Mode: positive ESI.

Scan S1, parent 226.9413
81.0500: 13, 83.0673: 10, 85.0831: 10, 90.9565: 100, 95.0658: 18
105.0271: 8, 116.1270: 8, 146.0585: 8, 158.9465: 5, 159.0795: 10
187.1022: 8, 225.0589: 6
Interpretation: Best ion formula, uncertain: C8HCl2N2O2+. A better scan would help confirm this. Some main peaks are unassigned, so the spectrum may be mixed. RT 6.9 min.

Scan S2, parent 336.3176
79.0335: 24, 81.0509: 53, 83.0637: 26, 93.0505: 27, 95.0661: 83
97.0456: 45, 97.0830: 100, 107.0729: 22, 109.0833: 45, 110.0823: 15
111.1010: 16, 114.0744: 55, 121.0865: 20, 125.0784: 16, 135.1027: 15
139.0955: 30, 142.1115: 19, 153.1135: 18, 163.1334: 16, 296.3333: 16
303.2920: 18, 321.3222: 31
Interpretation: Fragments with one fitting formula: 121.0865 C5H13O3+. RT 6.8 min.

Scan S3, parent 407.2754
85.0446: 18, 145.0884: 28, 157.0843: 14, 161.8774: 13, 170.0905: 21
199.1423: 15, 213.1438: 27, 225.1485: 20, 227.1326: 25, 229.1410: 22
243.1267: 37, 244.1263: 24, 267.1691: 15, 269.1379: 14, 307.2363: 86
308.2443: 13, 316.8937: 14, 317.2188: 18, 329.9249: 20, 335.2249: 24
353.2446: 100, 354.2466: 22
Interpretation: Precursor loses 3 H2O to 353.2446. RT 4.3 min.

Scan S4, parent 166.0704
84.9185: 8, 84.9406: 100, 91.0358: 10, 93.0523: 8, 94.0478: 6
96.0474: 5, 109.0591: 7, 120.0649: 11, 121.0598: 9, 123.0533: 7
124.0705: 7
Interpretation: Precursor loses CH2O2 to 120.0649. Fragments with one fitting formula: 120.0649 C4H10NO3+. RT 4.5 min.

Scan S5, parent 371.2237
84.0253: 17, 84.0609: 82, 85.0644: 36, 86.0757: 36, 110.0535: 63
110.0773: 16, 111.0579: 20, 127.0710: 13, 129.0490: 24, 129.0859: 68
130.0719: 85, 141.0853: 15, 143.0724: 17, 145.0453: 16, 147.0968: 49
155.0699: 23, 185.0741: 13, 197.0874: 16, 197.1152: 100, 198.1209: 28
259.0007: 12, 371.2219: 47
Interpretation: No annotation. RT 1.5 min.

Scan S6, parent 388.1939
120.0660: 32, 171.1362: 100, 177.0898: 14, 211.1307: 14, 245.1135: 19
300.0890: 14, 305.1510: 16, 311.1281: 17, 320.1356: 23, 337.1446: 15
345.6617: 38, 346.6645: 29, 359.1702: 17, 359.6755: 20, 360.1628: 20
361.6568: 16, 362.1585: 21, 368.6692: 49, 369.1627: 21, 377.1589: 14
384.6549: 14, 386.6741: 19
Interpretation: Precursor loses C2H4 to 360.1628. Fragments with one fitting formula: 120.0660 C4H10NO3+. RT 3.1 min.

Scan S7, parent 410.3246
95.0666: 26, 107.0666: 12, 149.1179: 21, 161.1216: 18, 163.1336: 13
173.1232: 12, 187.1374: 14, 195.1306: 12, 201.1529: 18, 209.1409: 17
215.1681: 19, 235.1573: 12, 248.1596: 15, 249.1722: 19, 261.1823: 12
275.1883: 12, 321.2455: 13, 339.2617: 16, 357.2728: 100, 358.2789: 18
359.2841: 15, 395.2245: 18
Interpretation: Best ion formula, uncertain: C24H44NO4+. A better scan would help confirm this. Some main peaks are unassigned, so the spectrum may be mixed. RT 5.9 min.

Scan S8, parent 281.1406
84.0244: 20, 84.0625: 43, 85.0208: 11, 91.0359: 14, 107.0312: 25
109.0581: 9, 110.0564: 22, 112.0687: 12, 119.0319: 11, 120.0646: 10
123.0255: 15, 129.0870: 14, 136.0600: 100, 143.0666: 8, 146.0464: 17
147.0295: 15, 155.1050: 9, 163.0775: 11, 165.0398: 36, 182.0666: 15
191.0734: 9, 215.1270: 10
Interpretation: Unknown. RT 1.4 min.

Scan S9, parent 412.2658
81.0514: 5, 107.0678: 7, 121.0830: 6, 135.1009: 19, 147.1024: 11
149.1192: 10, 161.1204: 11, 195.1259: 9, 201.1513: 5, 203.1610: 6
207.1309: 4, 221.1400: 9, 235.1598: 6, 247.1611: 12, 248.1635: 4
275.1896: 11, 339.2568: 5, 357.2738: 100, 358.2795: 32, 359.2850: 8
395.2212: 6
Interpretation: Fragments with one fitting formula: 147.1024 C7H15O3+, 135.1009 C6H15O3+. RT 5.8 min.

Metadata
Acquired on: maXis
Study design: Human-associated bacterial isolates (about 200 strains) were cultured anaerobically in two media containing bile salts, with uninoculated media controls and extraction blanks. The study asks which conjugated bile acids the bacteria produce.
Time: 72 h anaerobic incubation
Strain: Lactobacillus jensenii EX849587VC06
Run type: medium control
Method: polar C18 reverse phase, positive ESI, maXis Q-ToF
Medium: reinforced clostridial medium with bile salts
Extract: methanol
Title: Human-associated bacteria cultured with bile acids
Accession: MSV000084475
